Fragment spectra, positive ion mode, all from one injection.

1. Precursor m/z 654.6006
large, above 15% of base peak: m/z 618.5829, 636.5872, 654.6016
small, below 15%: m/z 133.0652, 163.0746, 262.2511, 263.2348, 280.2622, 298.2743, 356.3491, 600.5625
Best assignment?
Ion formula C40H80NO5+; adduct and structure open. RT 735 s.

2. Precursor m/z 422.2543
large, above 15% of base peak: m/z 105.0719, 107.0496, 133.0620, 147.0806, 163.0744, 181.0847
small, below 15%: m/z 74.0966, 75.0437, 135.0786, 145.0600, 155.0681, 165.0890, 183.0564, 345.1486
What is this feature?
C23H36NO6+; most likely C23H32O6 as [M+NH4]+. No structure assigned. Confidence 0.96. RT 743 s.
Peak assignments: 107.0496 C7H7O+; 147.0806 C10H11O+; 163.0744 C10H11O2+; 181.0847 C10H13O3+

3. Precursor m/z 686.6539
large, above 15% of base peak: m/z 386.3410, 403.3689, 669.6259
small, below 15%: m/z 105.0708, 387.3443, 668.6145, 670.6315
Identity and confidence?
C44H84N3O2+; most likely C44H80N2O2 as [M+NH4]+. No structure assigned. Confidence 0.80. RT 743 s.
Peak assignments: 105.0708 C8H9+; 386.3410 C26H44NO+; 403.3689 C26H47N2O+; 669.6259 C44H81N2O2+
Chance of each structure for C44H80N2O2 [M+NH4]+: CCCCCCCCCCCCCCCCCC(=O)NCc1cccc(CNC(=O)CCCCCCCCCCCCCCCCC)c1 (0.48); CCCCCCCCCCCCCCCCCC(=O)NCc1ccc(CNC(=O)CCCCCCCCCCCCCCCCC)cc1 (0.03); none of these (0.49)

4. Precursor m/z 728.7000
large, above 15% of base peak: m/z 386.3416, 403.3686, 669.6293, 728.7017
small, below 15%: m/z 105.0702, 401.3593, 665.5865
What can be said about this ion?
Mass differences fit C3H9N to 669.6293. Fragments with one fitting formula: 105.0702 C8H9+. RT 743 s.

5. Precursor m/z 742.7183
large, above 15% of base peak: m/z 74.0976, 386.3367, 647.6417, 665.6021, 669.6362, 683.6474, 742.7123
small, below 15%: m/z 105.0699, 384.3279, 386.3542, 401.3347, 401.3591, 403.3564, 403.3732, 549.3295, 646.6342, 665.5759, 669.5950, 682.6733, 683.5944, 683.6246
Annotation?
Mass differences fit C3H9N to 683.6474. Fragments with one fitting formula: 105.0699 C8H9+, 74.0976 C4H12N+. RT 743 s.

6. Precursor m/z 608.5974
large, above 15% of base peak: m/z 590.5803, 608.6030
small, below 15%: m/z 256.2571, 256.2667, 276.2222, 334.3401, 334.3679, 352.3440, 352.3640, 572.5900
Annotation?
Best ion formula, uncertain: C39H78NO3+. This scan alone may not settle the call. RT 744 s.

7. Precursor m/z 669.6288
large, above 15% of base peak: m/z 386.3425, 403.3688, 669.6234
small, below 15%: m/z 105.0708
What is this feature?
Tentatively CCCCCCCCCCCCCCCCCC(=O)NCc1cccc(CNC(=O)CCCCCCCCCCCCCCCCC)c1 or a related isomer (C44H80N2O2, [M+H]+). Confidence 0.60. RT 744 s.
Peak assignments: 105.0708 C8H9+; 386.3425 C26H44NO+; 403.3688 C26H47N2O+; 669.6234 C44H81N2O2+ precursor
Chance of each structure for C44H80N2O2 [M+H]+: CCCCCCCCCCCCCCCCCC(=O)NCc1cccc(CNC(=O)CCCCCCCCCCCCCCCCC)c1 (0.60); none of these (0.40)

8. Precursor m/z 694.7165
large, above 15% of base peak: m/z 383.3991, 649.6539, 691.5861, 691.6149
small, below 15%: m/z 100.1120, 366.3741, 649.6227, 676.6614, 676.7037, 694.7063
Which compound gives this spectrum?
Reads as inorganic or metal-containing ion. Confidence 0.80. RT 745 s.

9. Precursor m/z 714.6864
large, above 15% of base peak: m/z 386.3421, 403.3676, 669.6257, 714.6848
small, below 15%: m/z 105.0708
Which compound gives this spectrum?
Mass differences fit C2H7N to 669.6257. Fragments with one fitting formula: 105.0708 C8H9+. RT 745 s.

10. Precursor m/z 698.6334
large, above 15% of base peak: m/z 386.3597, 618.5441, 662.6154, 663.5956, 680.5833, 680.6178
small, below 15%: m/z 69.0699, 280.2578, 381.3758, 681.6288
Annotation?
Best ion formula, uncertain: C42H84NO6+. This scan alone may not settle the call. Confidence 0.88. RT 746 s.
Peak assignments: 381.3758 C25H49O2+; 386.3597 C23H48NO3+; 618.5441 C39H72NO4+; 663.5956 C42H79O5+; 680.6178 C42H82NO5+

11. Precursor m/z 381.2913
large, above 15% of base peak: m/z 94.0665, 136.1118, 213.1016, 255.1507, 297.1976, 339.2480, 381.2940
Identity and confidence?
Tentatively 1,3-bis[2,6-di(propan-2-yl)phenyl]urea, CC(C)c1cccc(C(C)C)c1NC(=O)Nc1c(C(C)C)cccc1C(C)C or a related isomer (C25H36N2O, [M+H]+). Class: Benzene and substituted derivatives. Confidence 0.52. RT 746 s.
Peak assignments: 94.0665 C6H8N+; 136.1118 C9H14N+; 213.1016 C13H13N2O+; 255.1507 C16H19N2O+; 297.1976 C19H25N2O+; 381.2940 C25H37N2O+ precursor
Chance of each structure for C25H36N2O [M+H]+: 1,3-bis[2,6-di(propan-2-yl)phenyl]urea, CC(C)c1cccc(C(C)C)c1NC(=O)Nc1c(C(C)C)cccc1C(C)C (0.37); none of these (0.63)

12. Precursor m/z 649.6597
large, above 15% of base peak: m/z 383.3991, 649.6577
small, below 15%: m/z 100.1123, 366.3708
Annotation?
Tentatively N-[6-(octadecanoylamino)hexyl]octadecanamide, CCCCCCCCCCCCCCCCCC(=O)NCCCCCCNC(=O)CCCCCCCCCCCCCCCCC or a related isomer (C42H84N2O2, [M+H]+). Class: Fatty Acyls. Confidence 0.63. RT 747 s.
Peak assignments: 100.1123 C6H14N+; 366.3708 C24H48NO+; 383.3991 C24H51N2O+; 649.6577 C42H85N2O2+ precursor
Chance of each structure for C42H84N2O2 [M+H]+: N-[6-(octadecanoylamino)hexyl]octadecanamide, CCCCCCCCCCCCCCCCCC(=O)NCCCCCCNC(=O)CCCCCCCCCCCCCCCCC (0.63); none of these (0.37)

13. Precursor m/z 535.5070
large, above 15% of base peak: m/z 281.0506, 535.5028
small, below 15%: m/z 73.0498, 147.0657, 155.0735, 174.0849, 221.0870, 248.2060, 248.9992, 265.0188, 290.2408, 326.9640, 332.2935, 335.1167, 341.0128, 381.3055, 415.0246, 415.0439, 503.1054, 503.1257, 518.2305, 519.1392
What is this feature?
Reads as siloxane background ion. Confidence 0.95. RT 755 s.

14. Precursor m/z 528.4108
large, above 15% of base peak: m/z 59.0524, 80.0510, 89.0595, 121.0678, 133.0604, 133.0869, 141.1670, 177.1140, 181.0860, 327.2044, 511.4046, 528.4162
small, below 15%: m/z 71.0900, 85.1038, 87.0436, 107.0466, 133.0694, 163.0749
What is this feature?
Best ion formula, uncertain: C26H58NO9+. Confidence 0.54. RT 759 s.
Peak assignments: 87.0436 C4H7O2+; 89.0595 C4H9O2+; 133.0869 C6H13O3+; 163.0749 C10H11O2+; 181.0860 C10H13O3+; 327.2044 C14H31O8+; 528.4162 C26H58NO9+ precursor

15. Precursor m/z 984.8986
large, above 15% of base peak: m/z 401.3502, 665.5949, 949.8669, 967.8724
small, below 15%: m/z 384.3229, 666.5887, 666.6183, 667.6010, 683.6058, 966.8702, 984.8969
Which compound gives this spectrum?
Mass differences fit NH3 to 967.8724, H2O + NH3 to 949.8669. RT 782 s.

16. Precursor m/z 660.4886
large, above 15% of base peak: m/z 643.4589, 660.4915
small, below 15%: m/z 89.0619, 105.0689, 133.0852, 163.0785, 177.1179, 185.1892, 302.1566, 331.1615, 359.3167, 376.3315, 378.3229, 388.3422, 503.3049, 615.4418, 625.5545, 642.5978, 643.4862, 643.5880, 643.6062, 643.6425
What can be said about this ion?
Best ion formula, uncertain: C32H70NO12+. The call may need more than this one scan. RT 784 s.

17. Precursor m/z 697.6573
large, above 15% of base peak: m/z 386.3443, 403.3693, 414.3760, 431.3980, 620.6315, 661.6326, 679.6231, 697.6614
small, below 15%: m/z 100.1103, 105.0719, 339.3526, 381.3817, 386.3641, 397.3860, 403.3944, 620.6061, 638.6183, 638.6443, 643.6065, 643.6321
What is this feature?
C46H85N2O2+; most likely C46H84N2O2 as [M+H]+. No structure assigned. Confidence 0.77. RT 785 s.
Peak assignments: 381.3817 C24H49N2O+; 386.3443 C26H44NO+; 397.3860 C29H49+; 403.3693 C26H47N2O+; 403.3944 C28H51O+; 414.3760 C28H48NO+; 431.3980 C28H51N2O+; 620.6315 C41H82NO2+; 638.6183 C44H80NO+; 697.6614 C46H85N2O2+ precursor
Chance of each structure for C46H84N2O2 [M+H]+: CCCCCCCCCCCCCCCCCCCC(=O)NCc1cccc(CNC(=O)CCCCCCCCCCCCCCCCC)c1 (in silico) (0.16); none of these (0.84)

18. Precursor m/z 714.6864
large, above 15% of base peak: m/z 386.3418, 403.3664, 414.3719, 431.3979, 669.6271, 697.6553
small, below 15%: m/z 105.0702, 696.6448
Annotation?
C46H88N3O2+; most likely C46H84N2O2 as [M+NH4]+. No structure assigned. Confidence 0.74. RT 788 s.
Peak assignments: 105.0702 C8H9+; 386.3418 C26H44NO+; 403.3664 C26H47N2O+; 414.3719 C28H48NO+; 431.3979 C28H51N2O+; 669.6271 C44H81N2O2+; 697.6553 C46H85N2O2+
Chance of each structure for C46H84N2O2 [M+NH4]+: CCCCCCCCCCCCCCCCCCCC(=O)NCc1cccc(CNC(=O)CCCCCCCCCCCCCCCCC)c1 (in silico) (0.16); none of these (0.84)

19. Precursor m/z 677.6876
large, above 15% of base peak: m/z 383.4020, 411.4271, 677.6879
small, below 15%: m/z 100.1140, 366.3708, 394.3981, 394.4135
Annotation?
Ion formula C44H89N2O2+; adduct and structure open. This scan alone may not settle the call. RT 789 s.

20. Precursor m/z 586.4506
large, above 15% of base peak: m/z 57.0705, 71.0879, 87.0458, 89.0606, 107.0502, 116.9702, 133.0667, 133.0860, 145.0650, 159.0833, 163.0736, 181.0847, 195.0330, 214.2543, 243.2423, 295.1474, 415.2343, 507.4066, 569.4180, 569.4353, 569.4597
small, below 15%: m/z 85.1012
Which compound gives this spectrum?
Fragments with one fitting formula: 107.0502 C7H7O+, 89.0606 C4H9O2+, 85.1012 C6H13+, 57.0705 C4H9+. Often a marker: 89.0606 (polyethylene glycol unit); isomers are possible. RT 789 s.

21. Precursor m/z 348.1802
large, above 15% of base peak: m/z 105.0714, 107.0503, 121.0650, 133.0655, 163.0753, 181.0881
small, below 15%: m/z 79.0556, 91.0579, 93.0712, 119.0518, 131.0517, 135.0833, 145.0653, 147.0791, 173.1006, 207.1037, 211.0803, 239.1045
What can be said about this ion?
C19H26NO5+; most likely C19H22O5 as [M+NH4]+. No structure assigned. Confidence 0.74. RT 800 s.
Peak assignments: 79.0556 C6H7+; 93.0712 C7H9+; 105.0714 C8H9+; 107.0503 C7H7O+; 121.0650 C8H9O+; 133.0655 C9H9O+; 145.0653 C10H9O+; 147.0791 C10H11O+; 163.0753 C10H11O2+
Chance of each structure for C19H22O5 [M+NH4]+: OCC(O)COc1ccc(Cc2ccc(OCC3CO3)cc2)cc1 (0.18); OCC(O)COc1ccccc1Cc1ccccc1OCC1CO1 (0.06); OCC(O)COc1ccccc1Cc1ccc(OCC2CO2)cc1 (0.05); none of these (0.71)

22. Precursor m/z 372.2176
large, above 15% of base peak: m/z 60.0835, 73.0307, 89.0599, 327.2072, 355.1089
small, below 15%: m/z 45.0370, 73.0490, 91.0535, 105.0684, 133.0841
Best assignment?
Ion formula C22H30NO4+; adduct and structure open. Another ion of the same compound would help confirm this. Much of the strong signal is not assigned to this ion. RT 800 s.

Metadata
Source given for the study: unidentified soil organisms
Instrument: TripleTOF 5600
Method: positive mode, TripleTOF 5600
Material: soil
Project: Nitrogen deposition soil samples
MassIVE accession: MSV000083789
